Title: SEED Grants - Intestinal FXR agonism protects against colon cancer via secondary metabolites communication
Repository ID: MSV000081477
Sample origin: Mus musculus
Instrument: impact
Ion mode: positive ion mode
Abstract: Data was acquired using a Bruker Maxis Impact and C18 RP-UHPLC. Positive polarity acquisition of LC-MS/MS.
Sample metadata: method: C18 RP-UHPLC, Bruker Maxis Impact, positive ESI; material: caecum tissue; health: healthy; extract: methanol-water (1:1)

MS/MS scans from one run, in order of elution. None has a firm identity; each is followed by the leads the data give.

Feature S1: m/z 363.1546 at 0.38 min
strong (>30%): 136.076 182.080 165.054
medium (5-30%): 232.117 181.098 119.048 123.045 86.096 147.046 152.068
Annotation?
[2M+H]+ of C9H11NO3, probably Tyrosine, NC(Cc1ccc(O)cc1)C(=O)O. Another ion of the same compound would help confirm this.
Peak formulas, by exact mass: 86.096 C5H12N+ | 119.048 C8H7O+ | 123.045 C7H7O2+ | 136.076 C8H10NO+ tyrosine immonium | 165.054 C9H9O3+ from *C(Cc1ccc(O)cc1)C(=O)O | 181.098 C9H13N2O2+ (C9H10O4 lost) | 182.080 C9H12NO3+ (C9H11NO3 lost) | 232.117 C10H18NO5+ (C8H5NO lost)

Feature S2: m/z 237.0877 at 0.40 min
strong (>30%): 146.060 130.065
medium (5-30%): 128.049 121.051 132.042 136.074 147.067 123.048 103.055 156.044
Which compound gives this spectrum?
[M+H]+ of C11H12N2O4; best candidate, uncertain: Formylkynurenine, NC(CC(=O)c1ccccc1NC=O)C(=O)O.
Ranked candidates for C11H12N2O4 [M+H]+: Formylkynurenine, NC(CC(=O)c1ccccc1NC=O)C(=O)O, p=0.58 | something else, p=0.42
Peak formulas, by exact mass: 103.055 C8H7+ (C3H6N2O4 lost) | 128.049 C9H6N+ (C2H7NO4 lost) | 130.065 C9H8N+ (C2H5NO4 lost) | 146.060 C9H8NO+ (C2H5NO3 lost) | 156.044 C10H6NO+ (CH7NO3 lost)

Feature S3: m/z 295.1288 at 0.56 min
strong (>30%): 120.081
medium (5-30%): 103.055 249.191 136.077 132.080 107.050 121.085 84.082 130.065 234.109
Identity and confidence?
Likely formula C14H18N2O5 ([M+H]+, ion C14H19N2O5+).
Peak formulas, by exact mass: 103.055 C8H7+ (C6H12N2O5 lost) | 107.050 C7H7O+ (C7H12N2O4 lost) | 120.081 C8H10N+ (C6H9NO5 lost) | 130.065 C9H8N+ (C5H11NO5 lost) | 132.080 C9H10N+ (C5H9NO5 lost)

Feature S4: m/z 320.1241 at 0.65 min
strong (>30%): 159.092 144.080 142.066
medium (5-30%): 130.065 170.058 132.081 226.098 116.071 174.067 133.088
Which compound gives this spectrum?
Tentatively Tryptophyl-Aspartate, NC(Cc1c[nH]c2ccccc12)C(=O)NC(CC(=O)O)C(=O)O or a related isomer (C15H17N3O5, [M+H]+).
Ranked candidates for C15H17N3O5 [M+H]+: Tryptophyl-Aspartate, NC(Cc1c[nH]c2ccccc12)C(=O)NC(CC(=O)O)C(=O)O, p=0.40 | CC(NC(=O)C(N)Cc1c[nH]c2ccccc12)(C(=O)O)C(=O)O (in silico), p=0.05 | something else, p=0.55
Peak formulas, by exact mass: 116.071 C5H10NO2+ | 130.065 C9H8N+ (C6H10N2O5 lost) | 132.081 C9H10N+ (C6H8N2O5 lost) | 144.080 C10H10N+ (C5H8N2O5 lost) | 159.092 C10H11N2+ (C5H7NO5 lost) | 174.067 C9H8N3O+ (C6H10O4 lost) | 226.098 C13H12N3O+ (C2H6O4 lost)

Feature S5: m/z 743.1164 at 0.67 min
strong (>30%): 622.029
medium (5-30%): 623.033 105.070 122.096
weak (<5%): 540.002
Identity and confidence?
Fragments with one fitting formula: 122.096 C8H12N+, 105.070 C8H9+.

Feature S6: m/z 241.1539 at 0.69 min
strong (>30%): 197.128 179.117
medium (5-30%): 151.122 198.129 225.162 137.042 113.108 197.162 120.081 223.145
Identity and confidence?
Ion formula probably C12H21N2O3+.
Peak formulas, by exact mass: 113.108 C6H13N2+ (C6H8O3 lost) | 120.081 C8H10N+ (C4H11NO3 lost) | 151.122 C9H15N2+ (C3H6O3 lost) | 179.117 C10H15N2O+ (C2H6O2 lost) | 197.128 C10H17N2O2+ (C2H4O lost) | 223.145 C12H19N2O2+ (H2O lost)

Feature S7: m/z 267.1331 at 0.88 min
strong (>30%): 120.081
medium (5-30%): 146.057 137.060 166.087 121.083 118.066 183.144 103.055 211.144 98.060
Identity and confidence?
Likely formula C13H18N2O4 ([M+H]+, ion C13H19N2O4+). A better scan would help confirm this.
Peak formulas, by exact mass: 98.060 C5H8NO+ (C8H11NO3 lost) | 103.055 C8H7+ (C5H12N2O4 lost) | 118.066 C8H8N+ (C5H11NO4 lost) | 120.081 C8H10N+ (C5H9NO4 lost) | 137.060 C8H9O2+ (C5H10N2O2 lost) | 166.087 C9H12NO2+ (C4H7NO2 lost) | 211.144 C11H19N2O2+ (C2O2 lost)

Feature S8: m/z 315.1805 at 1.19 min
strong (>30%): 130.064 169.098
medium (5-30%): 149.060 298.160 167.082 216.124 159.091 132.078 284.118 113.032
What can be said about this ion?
Ion formula probably C17H23N4O2+.
Peak formulas, by exact mass: 130.064 C9H8N+ (C8H15N3O2 lost) | 132.078 C4H10N3O2+ (C13H13N lost) | 149.060 C9H9O2+ (C8H14N4 lost) | 159.091 C10H11N2+ (C7H12N2O2 lost) | 167.082 C8H11N2O2+ (C9H12N2 lost) | 169.098 C8H13N2O2+ (C9H10N2 lost)

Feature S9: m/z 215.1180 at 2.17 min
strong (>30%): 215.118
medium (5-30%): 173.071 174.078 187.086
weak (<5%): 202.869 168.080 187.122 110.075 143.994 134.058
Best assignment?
Ion formula probably C13H15N2O+.
Peak formulas, by exact mass: 168.080 C12H10N+ (CH5NO lost) | 173.071 C10H9N2O+ (C3H6 lost) | 187.086 C11H11N2O+ (C2H4 lost) | 187.122 C12H15N2+ (CO lost) | 215.118 C13H15N2O+ (precursor)

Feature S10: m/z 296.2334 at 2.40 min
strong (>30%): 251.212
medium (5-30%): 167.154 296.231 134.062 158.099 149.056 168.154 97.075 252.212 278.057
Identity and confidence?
Neutral losses: CH3NO to 251.212. Fragments with one fitting formula: 167.154 C10H19N2+.

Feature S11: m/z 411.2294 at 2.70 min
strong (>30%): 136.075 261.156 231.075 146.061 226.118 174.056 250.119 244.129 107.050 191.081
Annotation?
Not annotated.

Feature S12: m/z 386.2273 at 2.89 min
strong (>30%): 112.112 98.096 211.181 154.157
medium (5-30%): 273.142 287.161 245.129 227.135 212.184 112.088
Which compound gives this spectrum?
Ion formula probably C18H32N3O6+. A better scan would help confirm this.
Peak formulas, by exact mass: 98.096 C6H12N+ | 112.088 C5H10N3+ | 112.112 C7H14N+ | 211.181 C12H23N2O+ (C6H9NO5 lost) | 273.142 C12H21N2O5+ (C6H11NO lost) | 287.161 C13H23N2O5+ (C5H9NO lost)

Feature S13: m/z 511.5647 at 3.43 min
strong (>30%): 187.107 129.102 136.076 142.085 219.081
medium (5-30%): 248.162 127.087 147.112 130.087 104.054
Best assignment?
Fragments with one fitting formula: 147.112 C6H15N2O2+, 130.087 C6H12NO2+, 127.087 C6H11N2O+.

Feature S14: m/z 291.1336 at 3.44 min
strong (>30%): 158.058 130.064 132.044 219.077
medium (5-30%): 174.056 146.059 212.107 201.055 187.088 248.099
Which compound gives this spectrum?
Likely formula C15H18N2O4 ([M+H]+, ion C15H19N2O4+).
Peak formulas, by exact mass: 130.064 C9H8N+ (C6H11NO4 lost) | 132.044 C8H6NO+ (C7H13NO3 lost) | 146.059 C9H8NO+ (C6H11NO3 lost) | 187.088 C11H11N2O+ (C4H8O3 lost) | 201.055 C12H9O3+ (C3H10N2O lost) | 212.107 C14H14NO+ (CH5NO3 lost) | 219.077 C11H11N2O3+ (C4H8O lost)

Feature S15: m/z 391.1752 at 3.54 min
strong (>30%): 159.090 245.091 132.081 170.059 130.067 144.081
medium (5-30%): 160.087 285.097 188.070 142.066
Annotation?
[M+H]+ of C22H22N4O3; probably H-trp-trp-oh, NC(Cc1c[nH]c2ccccc12)C(=O)NC(Cc1c[nH]c2ccccc12)C(=O)O or a near isomer. Likely class: Carboxylic acids and derivatives.
Ranked candidates for C22H22N4O3 [M+H]+: H-trp-trp-oh, NC(Cc1c[nH]c2ccccc12)C(=O)NC(Cc1c[nH]c2ccccc12)C(=O)O, p=0.82 | NC(Cc1c[nH]c2ccccc12)C(=O)OC(=O)C(N)Cc1c[nH]c2ccccc12, p=0.04 | something else, p=0.14
Peak formulas, by exact mass: 132.081 C9H10N+ | 142.066 C10H8N+ | 144.081 C10H10N+ | 159.090 C10H11N2+ | 160.087 C9H10N3+ | 170.059 C11H8NO+ | 188.070 C11H10NO2+ | 245.091 C13H13N2O3+ (C9H10N2 lost) | 285.097 C14H13N4O3+ (C8H10 lost)
